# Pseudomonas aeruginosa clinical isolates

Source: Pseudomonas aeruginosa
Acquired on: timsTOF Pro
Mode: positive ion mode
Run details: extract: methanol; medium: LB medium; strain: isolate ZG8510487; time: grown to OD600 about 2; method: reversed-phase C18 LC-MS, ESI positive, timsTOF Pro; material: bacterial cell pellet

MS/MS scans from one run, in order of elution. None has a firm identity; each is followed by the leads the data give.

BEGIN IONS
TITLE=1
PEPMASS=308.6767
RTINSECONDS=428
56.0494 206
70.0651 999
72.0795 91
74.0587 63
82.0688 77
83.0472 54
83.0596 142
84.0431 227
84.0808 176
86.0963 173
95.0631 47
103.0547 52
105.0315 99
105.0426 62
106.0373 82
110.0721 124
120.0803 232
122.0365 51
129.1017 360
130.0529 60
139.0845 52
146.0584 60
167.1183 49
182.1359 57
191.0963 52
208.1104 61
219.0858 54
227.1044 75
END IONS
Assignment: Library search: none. Formula: undetermined. Fragments with one fitting formula: 103.0547 C8H7+, 86.0963 C5H12N+, 84.0808 C5H10N+, 70.0651 C4H8N+, 56.0494 C3H6N+. Commonly read as 86.0963 (leucine or isoleucine immonium), 84.0808 (lysine or pipecolate immonium), 70.0651 (proline immonium), though other structures fit.

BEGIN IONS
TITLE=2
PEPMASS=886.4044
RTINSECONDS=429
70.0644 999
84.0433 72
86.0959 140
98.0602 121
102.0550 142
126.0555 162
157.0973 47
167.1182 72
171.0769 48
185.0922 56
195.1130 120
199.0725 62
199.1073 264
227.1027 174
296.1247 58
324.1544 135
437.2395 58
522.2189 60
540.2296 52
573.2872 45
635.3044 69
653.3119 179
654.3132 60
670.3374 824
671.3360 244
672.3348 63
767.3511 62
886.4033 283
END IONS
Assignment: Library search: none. Formula: undetermined. Fragments with one fitting formula: 167.1182 C9H15N2O+, 126.0555 C6H8NO2+, 102.0550 C4H8NO2+, 98.0602 C5H8NO+, 86.0959 C5H12N+.

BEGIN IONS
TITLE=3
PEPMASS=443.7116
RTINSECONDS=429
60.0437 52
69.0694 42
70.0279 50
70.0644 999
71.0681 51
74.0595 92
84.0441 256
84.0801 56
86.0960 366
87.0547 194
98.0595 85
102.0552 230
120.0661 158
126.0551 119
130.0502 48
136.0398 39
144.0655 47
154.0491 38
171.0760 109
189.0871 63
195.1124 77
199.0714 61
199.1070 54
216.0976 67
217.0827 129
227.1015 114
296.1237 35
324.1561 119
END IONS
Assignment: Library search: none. Formula: undetermined. Fragments with one fitting formula: 171.0760 C7H11N2O3+, 126.0551 C6H8NO2+, 120.0661 C4H10NO3+, 102.0552 C4H8NO2+, 87.0547 C3H7N2O+, 86.0960 C5H12N+, 84.0441 C4H6NO+, 74.0595 C3H8NO+. Commonly read as 86.0960 (leucine or isoleucine immonium), 84.0441 (glutamate or glutamine fragment), though other structures fit.

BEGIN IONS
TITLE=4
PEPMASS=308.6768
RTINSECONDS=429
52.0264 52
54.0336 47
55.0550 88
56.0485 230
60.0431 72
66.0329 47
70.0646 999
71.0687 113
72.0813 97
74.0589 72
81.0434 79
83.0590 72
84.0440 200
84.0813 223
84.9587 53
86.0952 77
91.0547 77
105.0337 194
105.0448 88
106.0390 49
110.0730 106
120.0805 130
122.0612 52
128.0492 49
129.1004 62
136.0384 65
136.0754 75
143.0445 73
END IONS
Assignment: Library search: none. Formula: undetermined. Fragments with one fitting formula: 105.0448 C6H5N2+, 91.0547 C7H7+, 84.0813 C5H10N+, 84.0440 C4H6NO+, 72.0813 C4H10N+, 70.0646 C4H8N+. Commonly read as 84.0813 (lysine or pipecolate immonium), 84.0440 (glutamate or glutamine fragment), 70.0646 (proline immonium), though other structures fit.

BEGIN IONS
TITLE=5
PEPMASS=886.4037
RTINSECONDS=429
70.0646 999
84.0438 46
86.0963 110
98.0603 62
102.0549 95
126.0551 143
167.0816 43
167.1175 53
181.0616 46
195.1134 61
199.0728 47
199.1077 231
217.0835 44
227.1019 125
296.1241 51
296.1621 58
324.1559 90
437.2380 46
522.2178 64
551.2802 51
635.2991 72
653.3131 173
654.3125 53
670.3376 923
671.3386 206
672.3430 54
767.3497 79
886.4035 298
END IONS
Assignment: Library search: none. Formula: undetermined. Fragments with one fitting formula: 126.0551 C6H8NO2+, 102.0549 C4H8NO2+, 98.0603 C5H8NO+, 86.0963 C5H12N+, 70.0646 C4H8N+. Commonly read as 70.0646 (proline immonium), though other structures fit.

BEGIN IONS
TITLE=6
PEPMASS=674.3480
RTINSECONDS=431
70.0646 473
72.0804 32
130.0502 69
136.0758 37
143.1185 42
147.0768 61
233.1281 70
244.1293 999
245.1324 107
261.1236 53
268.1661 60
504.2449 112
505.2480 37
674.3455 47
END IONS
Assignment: [M+H]+ of C32H47N7O9; a weak lead is CC(N)C(=O)NC(C(=O)N1CCCC1C(=O)NC(Cc1ccc(O)cc1)C(=O)N1CCCC1C(=O)NC(CCC(N)=O)C(=O)O)C(C)C or something close to it. Class: Carboxylic acids and derivatives. Estimated probability 0.55.
Assigned peaks: 70.0646: C4H8N+; 130.0502: C5H8NO3+; 143.1185: C7H15N2O+; 147.0768: C5H11N2O3+; 233.1281: C13H17N2O2+; 244.1293: C10H18N3O4+; 261.1236: C14H17N2O3+; 268.1661: C13H22N3O3+; 504.2449: C24H34N5O7+ (C8H14N2O2 lost); 674.3455: C32H48N7O9+ (precursor)
Structure candidates for C32H47N7O9 [M+H]+, most likely first: CC(N)C(=O)NC(C(=O)N1CCCC1C(=O)NC(Cc1ccc(O)cc1)C(=O)N1CCCC1C(=O)NC(CCC(N)=O)C(=O)O)C(C)C 55%; something else 45%

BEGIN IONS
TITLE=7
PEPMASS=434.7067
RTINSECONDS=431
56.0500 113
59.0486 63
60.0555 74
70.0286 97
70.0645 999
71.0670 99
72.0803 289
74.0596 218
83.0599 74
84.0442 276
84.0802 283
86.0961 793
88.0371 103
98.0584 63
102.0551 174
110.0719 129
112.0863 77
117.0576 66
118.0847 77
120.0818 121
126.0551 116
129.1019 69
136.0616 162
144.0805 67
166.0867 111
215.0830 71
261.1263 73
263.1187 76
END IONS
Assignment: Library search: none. Formula: undetermined. Fragments with one fitting formula: 166.0867 C9H12NO2+, 144.0805 C10H10N+, 126.0551 C6H8NO2+, 112.0863 C5H10N3+, 102.0551 C4H8NO2+, 86.0961 C5H12N+, 84.0802 C5H10N+, 84.0442 C4H6NO+, 83.0599 C4H7N2+, 74.0596 C3H8NO+, 72.0803 C4H10N+, 70.0645 C4H8N+, 70.0286 C3H4NO+, 59.0486 C3H7O+, 56.0500 C3H6N+. Commonly read as 86.0961 (leucine or isoleucine immonium), 84.0802 (lysine or pipecolate immonium), 84.0442 (glutamate or glutamine fragment), though other structures fit.

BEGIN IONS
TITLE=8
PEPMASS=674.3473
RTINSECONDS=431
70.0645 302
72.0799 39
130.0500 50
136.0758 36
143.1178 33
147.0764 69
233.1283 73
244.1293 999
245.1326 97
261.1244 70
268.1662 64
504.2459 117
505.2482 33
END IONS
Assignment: [M+H]+ of C32H47N7O9; a weak lead is CC(N)C(=O)NC(C(=O)N1CCCC1C(=O)NC(Cc1ccc(O)cc1)C(=O)N1CCCC1C(=O)NC(CCC(N)=O)C(=O)O)C(C)C or something close to it. Class: Carboxylic acids and derivatives. Estimated probability 0.56.
Assigned peaks: 70.0645: C4H8N+; 130.0500: C5H8NO3+; 147.0764: C5H11N2O3+; 233.1283: C13H17N2O2+; 244.1293: C10H18N3O4+; 261.1244: C14H17N2O3+; 268.1662: C13H22N3O3+; 504.2459: C24H34N5O7+ (C8H14N2O2 lost)
Structure candidates for C32H47N7O9 [M+H]+, most likely first: CC(N)C(=O)NC(C(=O)N1CCCC1C(=O)NC(Cc1ccc(O)cc1)C(=O)N1CCCC1C(=O)NC(CCC(N)=O)C(=O)O)C(C)C 56%; something else 44%

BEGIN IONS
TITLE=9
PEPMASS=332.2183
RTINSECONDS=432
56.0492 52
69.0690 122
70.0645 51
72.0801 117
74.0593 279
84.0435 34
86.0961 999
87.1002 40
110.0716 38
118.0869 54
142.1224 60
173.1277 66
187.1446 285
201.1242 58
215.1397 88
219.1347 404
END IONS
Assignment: [M+H]+ of C15H29N3O5; a weak lead is Ile-Thr-Val, CCC(C)C(N)C(=O)NC(C(=O)NC(C(=O)O)C(C)C)C(C)O or something close to it. Class: Polypeptides. Estimated probability 0.52.
Assigned peaks: 56.0492: C3H6N+; 69.0690: C5H9+; 70.0645: C4H8N+; 72.0801: C4H10N+; 74.0593: C3H8NO+; 86.0961: C5H12N+; 118.0869: C5H12NO2+; 142.1224: C8H16NO+ (C7H14N2O4 lost); 173.1277: C8H17N2O2+ (C7H13NO3 lost); 187.1446: C9H19N2O2+ (C6H11NO3 lost); 201.1242: C9H17N2O3+ (C6H13NO2 lost); 215.1397: C10H19N2O3+ (C5H11NO2 lost); 219.1347: C9H19N2O4+ (C6H11NO lost)
Structure candidates for C15H29N3O5 [M+H]+, most likely first: Ile-Thr-Val, CCC(C)C(N)C(=O)NC(C(=O)NC(C(=O)O)C(C)C)C(C)O 41%; Leu-Thr-Val, CC(C)CC(N)C(=O)NC(C(=O)NC(C(=O)O)C(C)C)C(C)O 7%; something else 52%

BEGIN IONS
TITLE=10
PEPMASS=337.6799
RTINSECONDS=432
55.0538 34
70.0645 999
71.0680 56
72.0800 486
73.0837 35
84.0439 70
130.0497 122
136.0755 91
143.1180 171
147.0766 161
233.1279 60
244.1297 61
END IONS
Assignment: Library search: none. Formula: undetermined. Fragments with one fitting formula: 130.0497 C5H8NO3+, 84.0439 C4H6NO+, 70.0645 C4H8N+. Commonly read as 70.0645 (proline immonium), though other structures fit.

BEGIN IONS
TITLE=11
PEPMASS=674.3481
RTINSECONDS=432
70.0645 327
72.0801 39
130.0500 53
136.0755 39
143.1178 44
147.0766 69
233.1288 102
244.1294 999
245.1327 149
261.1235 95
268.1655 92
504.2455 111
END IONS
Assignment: [M+H]+ of C32H47N7O9; a weak lead is CC(N)C(=O)NC(C(=O)N1CCCC1C(=O)NC(Cc1ccc(O)cc1)C(=O)N1CCCC1C(=O)NC(CCC(N)=O)C(=O)O)C(C)C or something close to it. Class: Carboxylic acids and derivatives. Estimated probability 0.55.
Assigned peaks: 70.0645: C4H8N+; 130.0500: C5H8NO3+; 143.1178: C7H15N2O+; 147.0766: C5H11N2O3+; 233.1288: C13H17N2O2+; 244.1294: C10H18N3O4+; 261.1235: C14H17N2O3+; 268.1655: C13H22N3O3+; 504.2455: C24H34N5O7+ (C8H14N2O2 lost)
Structure candidates for C32H47N7O9 [M+H]+, most likely first: CC(N)C(=O)NC(C(=O)N1CCCC1C(=O)NC(Cc1ccc(O)cc1)C(=O)N1CCCC1C(=O)NC(CCC(N)=O)C(=O)O)C(C)C 55%; something else 45%

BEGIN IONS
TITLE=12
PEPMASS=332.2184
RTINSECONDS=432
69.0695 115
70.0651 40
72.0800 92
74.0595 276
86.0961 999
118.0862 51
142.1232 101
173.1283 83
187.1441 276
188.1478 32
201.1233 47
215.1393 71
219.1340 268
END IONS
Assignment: [M+H]+ of C15H29N3O5; a weak lead is Ile-Thr-Val, CCC(C)C(N)C(=O)NC(C(=O)NC(C(=O)O)C(C)C)C(C)O or something close to it. Class: Polypeptides. Estimated probability 0.52.
Assigned peaks: 69.0695: C5H9+; 72.0800: C4H10N+; 74.0595: C3H8NO+; 86.0961: C5H12N+; 118.0862: C5H12NO2+; 142.1232: C8H16NO+ (C7H14N2O4 lost); 173.1283: C8H17N2O2+ (C7H13NO3 lost); 187.1441: C9H19N2O2+ (C6H11NO3 lost); 201.1233: C9H17N2O3+ (C6H13NO2 lost); 215.1393: C10H19N2O3+ (C5H11NO2 lost); 219.1340: C9H19N2O4+ (C6H11NO lost)
Structure candidates for C15H29N3O5 [M+H]+, most likely first: Ile-Thr-Val, CCC(C)C(N)C(=O)NC(C(=O)NC(C(=O)O)C(C)C)C(C)O 41%; Leu-Thr-Val, CC(C)CC(N)C(=O)NC(C(=O)NC(C(=O)O)C(C)C)C(C)O 7%; something else 52%

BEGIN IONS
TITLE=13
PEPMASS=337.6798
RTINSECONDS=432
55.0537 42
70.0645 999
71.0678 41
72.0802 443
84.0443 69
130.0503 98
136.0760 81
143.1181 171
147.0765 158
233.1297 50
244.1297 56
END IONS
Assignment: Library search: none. Formula: undetermined. Fragments with one fitting formula: 136.0760 C8H10NO+, 130.0503 C5H8NO3+, 84.0443 C4H6NO+, 72.0802 C4H10N+, 70.0645 C4H8N+. Commonly read as 70.0645 (proline immonium), though other structures fit.

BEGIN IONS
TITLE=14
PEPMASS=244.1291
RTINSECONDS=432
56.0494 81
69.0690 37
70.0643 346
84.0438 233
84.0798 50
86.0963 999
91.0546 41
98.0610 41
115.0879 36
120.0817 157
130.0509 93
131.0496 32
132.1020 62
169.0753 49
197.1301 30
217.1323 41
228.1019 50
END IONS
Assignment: Likely formula C10H17N3O4 ([M+H]+, ion C10H18N3O4+). Class: Carboxylic acids and derivatives. A better scan would help confirm this. Estimated probability 0.70.
Assigned peaks: 56.0494: C3H6N+ (C7H12N2O4 lost); 70.0643: C4H8N+ (C6H10N2O4 lost); 84.0438: C4H6NO+ (C6H12N2O3 lost); 86.0963: C5H12N+ (C5H6N2O4 lost); 91.0546: C7H7+ (C3H11N3O4 lost); 98.0610: C5H8NO+ (C5H10N2O3 lost); 120.0817: C8H10N+ (C2H8N2O4 lost); 130.0509: C5H8NO3+ (C5H10N2O lost); 132.1020: C6H14NO2+ (C4H4N2O2 lost)
Structure candidates for C10H17N3O4 [M+H]+, most likely first: Pro-Gly-Ala, CC(NC(=O)CNC(=O)C1CCCN1)C(=O)O 10%; Pro-Gln, NC(=O)CCC(NC(=O)C1CCCN1)C(=O)O 7%; something else 83%

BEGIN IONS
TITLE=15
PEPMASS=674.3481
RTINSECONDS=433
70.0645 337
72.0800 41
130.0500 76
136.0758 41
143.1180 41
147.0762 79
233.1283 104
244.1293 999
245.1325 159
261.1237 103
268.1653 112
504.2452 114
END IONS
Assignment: Likely formula C30H49N7O9 ([M+Na]+, ion C30H49N7NaO9+). Another ion of the same compound would help confirm this. Estimated probability 0.83.
Assigned peaks: 70.0645: C4H8N+; 72.0800: C4H10N+; 130.0500: C5H8NO3+; 136.0758: C8H10NO+; 143.1180: C7H15N2O+; 147.0762: C5H11N2O3+; 233.1283: C13H17N2O2+; 261.1237: C14H17N2O3+; 268.1653: C13H22N3O3+

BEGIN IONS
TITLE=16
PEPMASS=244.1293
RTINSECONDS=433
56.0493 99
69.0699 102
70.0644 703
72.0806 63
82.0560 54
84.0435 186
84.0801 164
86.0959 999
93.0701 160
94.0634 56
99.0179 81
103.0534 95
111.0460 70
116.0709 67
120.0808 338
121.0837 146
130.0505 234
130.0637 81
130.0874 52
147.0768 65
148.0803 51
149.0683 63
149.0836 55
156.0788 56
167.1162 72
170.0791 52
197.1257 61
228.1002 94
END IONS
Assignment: [M+H]+ of C10H17N3O4; a weak lead is Pro-Gln, NC(=O)CCC(NC(=O)C1CCCN1)C(=O)O or something close to it. Class: Carboxylic acids and derivatives. Estimated probability 0.57.
Assigned peaks: 56.0493: C3H6N+ (C7H12N2O4 lost); 69.0699: C5H9+ (C5H9N3O4 lost); 70.0644: C4H8N+ (C6H10N2O4 lost); 72.0806: C4H10N+ (C6H8N2O4 lost); 84.0801: C5H10N+ (C5H8N2O4 lost); 86.0959: C5H12N+ (C5H6N2O4 lost); 93.0701: C7H9+ (C3H9N3O4 lost); 103.0534: C8H7+ (C2H11N3O4 lost); 116.0709: C5H10NO2+ (C5H8N2O2 lost); 120.0808: C8H10N+ (C2H8N2O4 lost); 130.0505: C5H8NO3+ (C5H10N2O lost); 147.0768: C5H11N2O3+ (C5H7NO lost)
Structure candidates for C10H17N3O4 [M+H]+, most likely first: Pro-Gln, NC(=O)CCC(NC(=O)C1CCCN1)C(=O)O 57%; something else 43%

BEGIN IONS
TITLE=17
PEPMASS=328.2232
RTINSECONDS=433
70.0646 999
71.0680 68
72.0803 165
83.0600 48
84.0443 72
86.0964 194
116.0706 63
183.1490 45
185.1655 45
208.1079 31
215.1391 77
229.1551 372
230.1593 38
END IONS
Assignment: Likely formula C16H29N3O4 ([M+H]+, ion C16H30N3O4+). Class: Carboxylic acids and derivatives. Estimated probability 0.99.
Assigned peaks: 70.0646: C4H8N+; 72.0803: C4H10N+; 83.0600: C4H7N2+; 84.0443: C4H6NO+; 86.0964: C5H12N+; 116.0706: C5H10NO2+; 183.1490: C10H19N2O+ (C6H11NO3 lost); 185.1655: C10H21N2O+ (C6H9NO3 lost); 215.1391: C10H19N2O3+ (C6H11NO lost); 229.1551: C11H21N2O3+ (C5H9NO lost)
Structure candidates for C16H29N3O4 [M+H]+, most likely first: CCC(C)C(NC(=O)C1CCCN1C(=O)C(N)C(C)C)C(=O)O 7%; Diprotin B, CC(C)CC(NC(=O)C1CCCN1C(=O)C(N)C(C)C)C(=O)O 3%; something else 90%

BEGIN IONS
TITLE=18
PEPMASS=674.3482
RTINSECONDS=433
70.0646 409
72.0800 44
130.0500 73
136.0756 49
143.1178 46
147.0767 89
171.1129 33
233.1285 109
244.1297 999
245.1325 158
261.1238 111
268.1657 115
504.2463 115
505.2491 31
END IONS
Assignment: Likely formula C30H49N7O9 ([M+Na]+, ion C30H49N7NaO9+). Another ion of the same compound would help confirm this. Estimated probability 0.87.
Assigned peaks: 70.0646: C4H8N+; 72.0800: C4H10N+; 130.0500: C5H8NO3+; 136.0756: C8H10NO+; 143.1178: C7H15N2O+; 147.0767: C5H11N2O3+; 233.1285: C13H17N2O2+; 261.1238: C14H17N2O3+; 268.1657: C13H22N3O3+

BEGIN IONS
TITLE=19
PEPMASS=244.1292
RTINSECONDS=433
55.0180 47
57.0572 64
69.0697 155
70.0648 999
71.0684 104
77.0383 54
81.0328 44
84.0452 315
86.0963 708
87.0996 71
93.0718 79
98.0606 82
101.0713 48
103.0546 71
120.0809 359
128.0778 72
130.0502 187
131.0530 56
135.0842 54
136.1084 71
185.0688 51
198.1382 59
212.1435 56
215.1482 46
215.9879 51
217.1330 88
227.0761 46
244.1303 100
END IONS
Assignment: [M+H]+ of C10H17N3O4; a weak lead is Pro-Gln, NC(=O)CCC(NC(=O)C1CCCN1)C(=O)O or something close to it. Class: Carboxylic acids and derivatives. Estimated probability 0.57.
Assigned peaks: 55.0180: C3H3O+ (C7H15N3O3 lost); 69.0697: C5H9+ (C5H9N3O4 lost); 70.0648: C4H8N+ (C6H10N2O4 lost); 77.0383: C6H5+ (C4H13N3O4 lost); 81.0328: C5H5O+ (C5H13N3O3 lost); 84.0452: C4H6NO+ (C6H12N2O3 lost); 86.0963: C5H12N+ (C5H6N2O4 lost); 98.0606: C5H8NO+ (C5H10N2O3 lost); 101.0713: C4H9N2O+ (C6H9NO3 lost); 103.0546: C8H7+ (C2H11N3O4 lost); 120.0809: C8H10N+ (C2H8N2O4 lost); 130.0502: C5H8NO3+ (C5H10N2O lost); 136.1084: C4H14N3O2+ (C6H4O2 lost); 244.1303: C10H18N3O4+ (precursor)
Structure candidates for C10H17N3O4 [M+H]+, most likely first: Pro-Gln, NC(=O)CCC(NC(=O)C1CCCN1)C(=O)O 57%; something else 43%
